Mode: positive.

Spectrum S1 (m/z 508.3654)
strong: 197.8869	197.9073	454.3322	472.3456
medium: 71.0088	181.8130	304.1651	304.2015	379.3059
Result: [M+H]+ of C29H49NO6; a weak lead is Val-CA, CC(C)C(NC(=O)CCC(C)C1CCC2C3C(O)CC4CC(O)CCC4(C)C3CC(O)C12C)C(=O)O or something close to it. RT 0.7 min. Energy setting: 30.

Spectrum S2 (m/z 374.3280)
strong: 83.0856 [C6H11+]	121.1015 [C9H13+]	135.1176 [C10H15+]	247.2430 [C18H31+]	265.2535 [C18H33O+]	304.1779	339.2929
medium: 75.0448 [C3H7O2+]	81.0701 [C6H9+]	95.0857 [C7H11+]	97.1014 [C7H13+]	109.1018 [C8H13+]	149.1326 [C11H17+]	338.7186
Result: A weak lead: MG 18:1, C21H40O4, [M+NH4]+. (p = 0.52). RT 2.9 min. Energy setting: 30.

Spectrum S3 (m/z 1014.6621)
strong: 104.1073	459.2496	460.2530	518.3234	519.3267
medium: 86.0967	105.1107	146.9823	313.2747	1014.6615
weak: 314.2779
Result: Ion formula C48H100N2NaO14P2+; adduct and structure open. What was isolated is the M+1 isotope of that ion. (p = 0.97). RT 1.4 min. Energy setting: 30.

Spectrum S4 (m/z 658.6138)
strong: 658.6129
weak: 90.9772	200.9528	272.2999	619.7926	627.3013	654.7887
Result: Reads as inorganic or metal-containing ion. (p = 0.65). RT 8.1 min. Energy setting: 30.

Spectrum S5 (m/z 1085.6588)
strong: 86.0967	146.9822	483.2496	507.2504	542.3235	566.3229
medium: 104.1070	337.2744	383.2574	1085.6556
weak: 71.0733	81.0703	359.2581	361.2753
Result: Low-mass fragments fit 104.1070 C5H14NO+, 86.0967 C5H12N+. Formula: undetermined. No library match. RT 1.1 min. Energy setting: 30.

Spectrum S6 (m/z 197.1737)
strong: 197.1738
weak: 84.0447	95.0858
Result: Ion formula C12H22NO+; adduct and structure open. What was isolated is the M+1 isotope of that ion. (p = 0.97). RT 5.8 min. Energy setting: 30.

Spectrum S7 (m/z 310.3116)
strong: 83.0857 [C6H11+]	293.2848 [C20H37O+ (NH3 lost)]	310.3114 [C20H40NO+ precursor]
medium: 71.0859 [C5H11+]	81.0701 [C6H9+]	97.1014 [C7H13+]	100.0764 [C5H10NO+]	109.1014 [C8H13+]	111.0807 [C7H11O+]	111.1173 [C8H15+]	114.0916 [C6H12NO+]	121.1012 [C9H13+]	149.1333 [C11H17+]	275.2744 [C20H35+ (H2O + NH3 lost)]
Result: Likely formula C20H39NO ([M+H]+, ion C20H40NO+). (p = 0.81). RT 3.3 min. Energy setting: 30.

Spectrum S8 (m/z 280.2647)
strong: 81.0702 [C6H9+]	95.0859 [C7H11+]	109.1012 [C8H13+]	149.0240	150.0272	245.2263 [C18H29+ (H2O + NH3 lost)]	263.2388 [C18H31O+ (NH3 lost)]	280.2648 [C18H34NO+ precursor]
medium: 83.0858 [C6H11+]	97.1018 [C7H13+]	121.1011 [C9H13+]	123.1176 [C9H15+]	133.1017 [C10H13+]	163.1487 [C12H19+]
Result: Ion formula C18H34NO+; adduct and structure open. (p = 0.97). RT 3.8 min. Energy setting: 30.

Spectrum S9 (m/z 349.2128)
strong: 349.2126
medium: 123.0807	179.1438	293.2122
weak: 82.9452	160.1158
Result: Low-mass fragments fit 123.0807 C8H11O+. Ranked ion formulas (unconfirmed): C19H29N2O4+ (71% of fragment height). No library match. RT 2.8 min. Energy setting: 30.

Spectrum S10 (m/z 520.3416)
strong: 184.0740 [C5H15NO4P+]
medium: 86.0967 [C5H12N+]
weak: 125.0003	520.3409 [C26H51NO7P+ precursor]
Result: Probably LPC 18:2, C26H50NO7P, as [M+H]+. (p = 0.82). RT 1.1 min. Energy setting: 30.

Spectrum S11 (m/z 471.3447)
strong: 117.0551 [C5H9O3+]	197.9832	320.2592 [C20H34NO2+]	337.2858 [C20H37N2O2+]	471.3448 [C25H47N2O6+ precursor]
medium: 76.8752	90.9770	95.0858 [C7H11+]	109.1004	155.9173	304.1753	394.2934	436.3107	453.3313
Result: Likely formula C25H46N2O6 ([M+H]+, ion C25H47N2O6+). Another ion of the same compound would help confirm this. (p = 0.81). RT 2.9 min. Energy setting: 30.

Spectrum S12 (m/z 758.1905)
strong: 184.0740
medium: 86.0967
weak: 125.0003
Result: Reads as multiply charged ion. Another ion of the same compound would help confirm this. (p = 0.90) The spectrum may be mixed. RT 5.1 min. Energy setting: 30.

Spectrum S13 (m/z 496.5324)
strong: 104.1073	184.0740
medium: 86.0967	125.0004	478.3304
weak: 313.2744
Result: Low-mass fragments fit 104.1073 C5H14NO+, 86.0967 C5H12N+. Formula: undetermined. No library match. The spectrum may be mixed. RT 1.4 min. Energy setting: 30.

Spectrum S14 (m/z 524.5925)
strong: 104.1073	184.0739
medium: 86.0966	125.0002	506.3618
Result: Low-mass fragments fit 104.1073 C5H14NO+, 86.0966 C5H12N+. Formula: undetermined. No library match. The spectrum may be mixed. RT 2.2 min. Energy setting: 30.

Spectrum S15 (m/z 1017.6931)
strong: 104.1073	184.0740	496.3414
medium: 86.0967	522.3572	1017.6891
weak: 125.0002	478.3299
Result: Low-mass fragments fit 104.1073 C5H14NO+, 86.0967 C5H12N+. Formula: undetermined. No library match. RT 1.4 min. Energy setting: 30.

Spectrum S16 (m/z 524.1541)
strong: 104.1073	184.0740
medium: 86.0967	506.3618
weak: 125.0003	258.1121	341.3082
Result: Low-mass fragments fit 104.1073 C5H14NO+, 86.0967 C5H12N+. Ranked ion formulas (unconfirmed): C20H31NO13P+ (77% of fragment height); C25H27NNaO10+ (77% of fragment height). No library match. The spectrum may be mixed. RT 2.2 min. Energy setting: 30.

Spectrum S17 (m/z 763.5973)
strong: 184.0740 [C5H15NO4P+]	185.0775	186.0784
medium: 86.0967 [C5H12N+]	125.0003 [C2H6O4P+]	763.5975 [C41H84N2O8P+ precursor]
weak: 87.1000	187.0817
Result: Tentative composition C41H84N2O8P+. (p = 0.68). RT 5.7 min. Energy setting: 30.

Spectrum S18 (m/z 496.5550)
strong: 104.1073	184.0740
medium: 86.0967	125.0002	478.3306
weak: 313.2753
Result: Low-mass fragments fit 104.1073 C5H14NO+, 86.0967 C5H12N+. Formula: undetermined. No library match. The spectrum may be mixed. RT 1.5 min. Energy setting: 30.

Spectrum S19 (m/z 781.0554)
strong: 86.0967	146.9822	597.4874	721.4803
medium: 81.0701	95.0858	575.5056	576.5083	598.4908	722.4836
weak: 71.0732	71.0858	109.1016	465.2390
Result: Low-mass fragments fit 95.0858 C7H11+, 86.0967 C5H12N+, 81.0701 C6H9+. Formula: undetermined. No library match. RT 5.1 min. Energy setting: 30.

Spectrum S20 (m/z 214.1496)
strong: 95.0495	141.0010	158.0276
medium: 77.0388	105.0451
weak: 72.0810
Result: Formula: undetermined. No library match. The spectrum may be mixed. RT 6.7 min. Energy setting: 30.

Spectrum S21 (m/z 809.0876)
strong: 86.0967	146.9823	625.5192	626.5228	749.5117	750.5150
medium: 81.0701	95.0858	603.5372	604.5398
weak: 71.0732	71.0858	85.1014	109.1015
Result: Low-mass fragments fit 95.0858 C7H11+, 86.0967 C5H12N+, 81.0701 C6H9+. Formula: undetermined. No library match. RT 5.8 min. Energy setting: 30.

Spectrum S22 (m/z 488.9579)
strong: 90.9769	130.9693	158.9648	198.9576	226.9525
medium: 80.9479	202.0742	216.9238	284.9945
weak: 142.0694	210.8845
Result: Reads as inorganic or metal-containing ion. (p = 0.80). RT 12.7 min. Energy setting: 30.

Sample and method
Sample origin: Homo sapiens
Mass spectrometer: Thermo Q Exactive Plus Orbitrap
This injection: material: jejunum lumen supernatant; time: time point 17; method: CSH, positive mode; factor: Time point 17
Title: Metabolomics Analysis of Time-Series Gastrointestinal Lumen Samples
